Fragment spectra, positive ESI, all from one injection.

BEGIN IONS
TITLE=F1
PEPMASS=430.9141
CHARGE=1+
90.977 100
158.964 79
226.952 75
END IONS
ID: Likely salt cluster ion: C6H6O12Na7+. Retention 14.1 min.

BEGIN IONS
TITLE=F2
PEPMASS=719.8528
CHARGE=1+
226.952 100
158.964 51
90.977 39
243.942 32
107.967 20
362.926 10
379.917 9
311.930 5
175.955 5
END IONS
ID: Likely salt cluster ion: C9H9NO21Na11+. Retention 14.1 min.

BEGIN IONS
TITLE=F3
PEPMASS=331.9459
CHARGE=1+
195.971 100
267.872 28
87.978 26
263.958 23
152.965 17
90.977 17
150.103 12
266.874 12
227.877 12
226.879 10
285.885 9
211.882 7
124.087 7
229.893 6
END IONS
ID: Likely inorganic or metal-containing ion. Retention 14.1 min.

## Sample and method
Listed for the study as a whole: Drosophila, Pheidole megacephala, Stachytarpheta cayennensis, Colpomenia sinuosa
Acquired on: Q Exactive
Material: insect
Latitude and longitude as deposited: 21.64 N, 158.07 W
Method: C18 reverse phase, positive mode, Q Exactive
Extract: methanol-water (4:1)
Title: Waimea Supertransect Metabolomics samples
